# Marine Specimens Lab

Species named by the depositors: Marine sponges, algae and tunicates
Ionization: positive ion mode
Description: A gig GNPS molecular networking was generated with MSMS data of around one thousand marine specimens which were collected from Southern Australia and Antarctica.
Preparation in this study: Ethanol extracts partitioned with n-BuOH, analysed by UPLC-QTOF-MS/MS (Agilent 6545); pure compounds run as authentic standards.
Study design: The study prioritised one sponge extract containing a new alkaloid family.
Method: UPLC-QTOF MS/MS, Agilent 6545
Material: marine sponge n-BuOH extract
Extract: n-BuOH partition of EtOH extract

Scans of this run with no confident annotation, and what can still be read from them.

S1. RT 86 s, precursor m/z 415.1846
• mz 57.071 intensity 45 C4H9+
• mz 72.080 intensity 68 C4H10N+
• mz 77.039 intensity 38
• mz 86.097 intensity 373 C5H12N+
• mz 105.033 intensity 999 C7H5O+
• mz 106.036 intensity 121
• mz 106.069 intensity 55
• mz 152.069 intensity 74 C8H10NO2+
• mz 187.093 intensity 42
• mz 209.090 intensity 35
• mz 211.070 intensity 73 C9H11N2O4+
• mz 224.075 intensity 48
• mz 227.070 intensity 206 C14H11O3+ loss of C8H16N2O3
• mz 228.071 intensity 55
• mz 238.087 intensity 340 C15H12NO2+ loss of C7H15NO4
• mz 239.067 intensity 126 C10H11N2O5+ loss of C12H16O
• mz 239.089 intensity 63
• mz 240.101 intensity 102 C15H14NO2+ loss of C7H13NO4
• mz 256.095 intensity 62 C15H14NO3+ loss of C7H13NO3
• mz 284.092 intensity 266 C16H14NO4+ loss of C6H13NO2
• mz 285.074 intensity 176 C16H13O5+ loss of C6H14N2O
• mz 286.077 intensity 53
ID: Best ion formula, uncertain: C22H27N2O6+.

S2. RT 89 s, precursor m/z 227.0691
• mz 55.016 intensity 88 C3H3O+ loss of C11H8O2
• mz 55.054 intensity 123
• mz 69.991 intensity 57
• mz 86.095 intensity 69
• mz 93.071 intensity 70
• mz 127.054 intensity 183 C10H7+ loss of C4H4O3
• mz 128.064 intensity 144
• mz 129.068 intensity 326
• mz 142.081 intensity 81
• mz 144.053 intensity 47
• mz 151.056 intensity 241
• mz 152.063 intensity 999
• mz 153.068 intensity 496
• mz 154.076 intensity 64
• mz 163.052 intensity 86
• mz 165.060 intensity 56
• mz 181.065 intensity 294 C13H9O+ loss of CH2O2
• mz 182.070 intensity 47
• mz 183.074 intensity 45
• mz 197.069 intensity 56
• mz 209.055 intensity 63
• mz 210.072 intensity 57
ID: The ion is C14H11O3+. This scan alone may not settle the call.
Chance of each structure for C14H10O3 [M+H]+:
Dithranol, O=C1c2c(O)cccc2Cc2cccc(O)c21, p=0.22
other, p=0.78

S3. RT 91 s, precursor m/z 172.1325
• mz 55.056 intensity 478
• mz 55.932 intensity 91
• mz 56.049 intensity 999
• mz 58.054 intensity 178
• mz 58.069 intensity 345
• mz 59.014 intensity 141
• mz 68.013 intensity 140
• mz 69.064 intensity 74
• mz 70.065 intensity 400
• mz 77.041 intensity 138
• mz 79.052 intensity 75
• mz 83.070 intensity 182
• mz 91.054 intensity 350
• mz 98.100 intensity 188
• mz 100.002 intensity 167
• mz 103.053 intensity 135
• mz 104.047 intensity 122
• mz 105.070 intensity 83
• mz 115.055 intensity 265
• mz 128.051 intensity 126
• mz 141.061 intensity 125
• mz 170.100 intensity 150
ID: Ion C9H18NO2+, likely [M+H]+ of C9H17NO2; structure open. Much of the strong signal is not assigned to this ion.

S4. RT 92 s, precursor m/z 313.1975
• mz 57.044 intensity 234 C2H5N2+
• mz 57.070 intensity 119 C4H9+
• mz 58.066 intensity 81 C3H8N+
• mz 59.060 intensity 680 C2H7N2+
• mz 69.069 intensity 93 C5H9+
• mz 69.990 intensity 58
• mz 70.062 intensity 178
• mz 71.084 intensity 553
• mz 74.056 intensity 58
• mz 83.022 intensity 49
• mz 85.026 intensity 55
• mz 86.094 intensity 122
• mz 89.068 intensity 51
• mz 101.032 intensity 49
• mz 105.064 intensity 74
• mz 122.024 intensity 58 C6H4NO2+ loss of C7H21N5O
• mz 124.072 intensity 49
• mz 128.044 intensity 999 C4H6N3O2+ loss of C9H19N3O
• mz 152.048 intensity 59
• mz 182.083 intensity 89 C9H12NO3+ loss of C4H13N5
• mz 198.119 intensity 94
• mz 214.159 intensity 66
ID: Best ion formula, uncertain: C13H25N6O3+. This spectrum alone may not be enough to confirm it.
Chance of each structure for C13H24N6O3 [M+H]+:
NC(=O)C1CCCN1C(=O)CNC(=O)CCCCN=C(N)N (in silico), p=0.14
other, p=0.86

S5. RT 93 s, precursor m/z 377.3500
• mz 55.054 intensity 65 C4H7+
• mz 59.046 intensity 59
• mz 69.069 intensity 430 C5H9+
• mz 70.065 intensity 95 C4H8N+
• mz 72.080 intensity 999 C4H10N+
• mz 73.082 intensity 126
• mz 79.051 intensity 46
• mz 80.047 intensity 45
• mz 81.071 intensity 52 C6H9+
• mz 83.047 intensity 44
• mz 84.079 intensity 294 C5H10N+
• mz 86.094 intensity 74
• mz 91.054 intensity 63 C7H7+
• mz 93.069 intensity 72 C7H9+
• mz 105.072 intensity 50
• mz 109.101 intensity 54 C8H13+
• mz 120.078 intensity 47
• mz 123.115 intensity 50 C9H15+
• mz 133.101 intensity 74 C10H13+
• mz 137.044 intensity 76
• mz 140.141 intensity 70
• mz 224.138 intensity 49
ID: A weak lead: FA 20:3 amide of putrescine, C24H44N2O, [M+H]+.

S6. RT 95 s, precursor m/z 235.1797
• mz 55.017 intensity 93 C3H3O+ loss of C11H20N2
• mz 67.054 intensity 74 C5H7+ loss of C9H16N2O
• mz 69.031 intensity 134
• mz 70.064 intensity 682 C4H8N+ loss of C10H15NO
• mz 91.056 intensity 83
• mz 110.060 intensity 999 C6H8NO+ loss of C8H15N
• mz 110.098 intensity 188
• mz 111.060 intensity 91
• mz 119.072 intensity 76
• mz 122.080 intensity 93
• mz 122.095 intensity 120 C8H12N+ loss of C6H11NO
• mz 133.075 intensity 264 C8H9N2+ loss of C6H14O
• mz 134.082 intensity 735
• mz 135.088 intensity 116
• mz 136.090 intensity 139
• mz 137.070 intensity 104 C7H9N2O+ loss of C7H14
• mz 150.090 intensity 75 C9H12NO+ loss of C5H11N
• mz 151.123 intensity 128 C9H15N2+ loss of C5H8O
• mz 161.106 intensity 384 C10H13N2+ loss of C4H10O
• mz 162.112 intensity 435
• mz 163.115 intensity 99
• mz 179.117 intensity 226 C10H15N2O+ loss of C4H8
ID: Best ion formula, uncertain: C14H23N2O+.

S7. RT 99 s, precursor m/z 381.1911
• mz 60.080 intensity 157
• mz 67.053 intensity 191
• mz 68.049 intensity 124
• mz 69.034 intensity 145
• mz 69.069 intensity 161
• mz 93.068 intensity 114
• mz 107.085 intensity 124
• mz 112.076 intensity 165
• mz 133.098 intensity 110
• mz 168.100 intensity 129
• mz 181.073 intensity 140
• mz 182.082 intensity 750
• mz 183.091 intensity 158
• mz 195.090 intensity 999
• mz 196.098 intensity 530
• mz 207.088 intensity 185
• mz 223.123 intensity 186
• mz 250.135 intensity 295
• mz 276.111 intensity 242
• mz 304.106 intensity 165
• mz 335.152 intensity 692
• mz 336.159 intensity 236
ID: Losses from the precursor: C2H6O to 335.152. Fragments with one fitting formula: 69.069 C5H9+, 60.080 C3H10N+. Formula candidates: C21H25N4O3+, score 0.34. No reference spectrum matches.

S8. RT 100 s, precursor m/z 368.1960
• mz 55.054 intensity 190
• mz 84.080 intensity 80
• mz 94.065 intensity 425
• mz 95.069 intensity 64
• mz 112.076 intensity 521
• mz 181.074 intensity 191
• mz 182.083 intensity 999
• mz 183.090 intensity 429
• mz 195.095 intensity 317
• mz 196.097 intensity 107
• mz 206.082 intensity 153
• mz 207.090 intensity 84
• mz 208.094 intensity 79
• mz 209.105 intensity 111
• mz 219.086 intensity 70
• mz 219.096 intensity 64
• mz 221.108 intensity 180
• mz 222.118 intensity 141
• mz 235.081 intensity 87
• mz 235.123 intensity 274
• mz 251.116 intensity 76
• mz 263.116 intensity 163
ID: Fragments with one fitting formula: 94.065 C6H8N+, 84.080 C5H10N+, 55.054 C4H7+. No confident formula. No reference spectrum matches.
